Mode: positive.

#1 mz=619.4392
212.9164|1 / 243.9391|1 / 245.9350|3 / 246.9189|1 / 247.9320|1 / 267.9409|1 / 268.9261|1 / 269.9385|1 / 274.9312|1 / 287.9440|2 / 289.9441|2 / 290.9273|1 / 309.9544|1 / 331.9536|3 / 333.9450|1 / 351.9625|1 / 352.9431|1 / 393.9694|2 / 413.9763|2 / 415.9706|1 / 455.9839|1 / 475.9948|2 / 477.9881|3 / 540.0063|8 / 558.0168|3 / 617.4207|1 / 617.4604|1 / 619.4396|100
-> Composition C31H64NaO10+; not identified further. This ion alone may not settle the call. RT = 6.7 min

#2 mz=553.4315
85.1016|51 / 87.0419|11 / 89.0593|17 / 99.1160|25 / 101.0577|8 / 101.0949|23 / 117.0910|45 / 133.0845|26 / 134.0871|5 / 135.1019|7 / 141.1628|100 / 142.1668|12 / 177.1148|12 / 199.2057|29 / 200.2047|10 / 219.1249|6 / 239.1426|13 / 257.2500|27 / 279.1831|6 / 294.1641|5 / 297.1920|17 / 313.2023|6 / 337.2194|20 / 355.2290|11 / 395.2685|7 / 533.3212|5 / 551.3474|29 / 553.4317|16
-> Best ion formula, uncertain: C29H61O9+. A better scan would help confirm this. RT = 6.7 min.
Fragment ions: 85.1016 C6H13+; 89.0593 C4H9O2+; 99.1160 C7H15+; 101.0949 C6H13O+; 117.0910 C6H13O2+; 135.1019 C6H15O3+; 141.1628 C10H21+; 199.2057 C13H27O+; 239.1426 C17H19O+; 553.4317 precursor

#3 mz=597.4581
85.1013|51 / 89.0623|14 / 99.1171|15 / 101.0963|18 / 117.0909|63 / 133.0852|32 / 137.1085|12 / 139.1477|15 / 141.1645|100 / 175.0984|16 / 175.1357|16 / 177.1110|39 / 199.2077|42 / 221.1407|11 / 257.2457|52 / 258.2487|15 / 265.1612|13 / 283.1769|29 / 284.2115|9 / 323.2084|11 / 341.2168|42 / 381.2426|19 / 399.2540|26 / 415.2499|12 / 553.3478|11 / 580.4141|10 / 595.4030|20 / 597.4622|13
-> Composition C31H65O10+; not identified further. A better scan would help confirm this. RT = 6.6 min

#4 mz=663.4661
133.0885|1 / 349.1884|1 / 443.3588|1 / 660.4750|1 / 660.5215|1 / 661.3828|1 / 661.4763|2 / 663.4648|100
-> Best ion formula, uncertain: C33H68NaO11+. This ion alone may not settle the call. RT = 6.6 min

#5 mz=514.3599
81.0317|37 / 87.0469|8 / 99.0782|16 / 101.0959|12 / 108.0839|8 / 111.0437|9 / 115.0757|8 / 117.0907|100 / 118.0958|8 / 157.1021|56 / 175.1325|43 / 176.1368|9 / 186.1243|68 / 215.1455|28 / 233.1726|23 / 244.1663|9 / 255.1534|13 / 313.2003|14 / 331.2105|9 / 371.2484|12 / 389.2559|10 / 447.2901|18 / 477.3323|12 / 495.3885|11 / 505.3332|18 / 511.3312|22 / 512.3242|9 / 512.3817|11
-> Fragments with one fitting formula: 117.0907 C6H13O2+, 115.0757 C6H11O2+, 111.0437 C6H7O2+, 101.0959 C6H13O+. RT = 6.6 min

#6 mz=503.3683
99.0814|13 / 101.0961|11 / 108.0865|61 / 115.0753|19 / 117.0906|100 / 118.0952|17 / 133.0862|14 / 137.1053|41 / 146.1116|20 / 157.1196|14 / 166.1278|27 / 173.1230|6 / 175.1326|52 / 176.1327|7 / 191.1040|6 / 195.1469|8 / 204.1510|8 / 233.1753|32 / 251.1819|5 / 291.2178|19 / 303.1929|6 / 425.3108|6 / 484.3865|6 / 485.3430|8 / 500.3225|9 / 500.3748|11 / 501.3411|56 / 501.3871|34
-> Fragments with one fitting formula: 133.0862 C6H13O3+, 117.0906 C6H13O2+, 115.0753 C6H11O2+, 101.0961 C6H13O+. RT = 6.6 min

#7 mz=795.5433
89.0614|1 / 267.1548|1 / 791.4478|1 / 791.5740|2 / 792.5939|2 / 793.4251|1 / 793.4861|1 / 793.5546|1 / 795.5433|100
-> Best ion formula, uncertain: C39H80NaO14+. This ion alone may not settle the call. RT = 6.6 min

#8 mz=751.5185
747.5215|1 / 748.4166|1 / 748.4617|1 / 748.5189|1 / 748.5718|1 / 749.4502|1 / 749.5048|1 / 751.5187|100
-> Best ion formula, uncertain: C37H76NaO13+. This ion alone may not settle the call. RT = 6.6 min
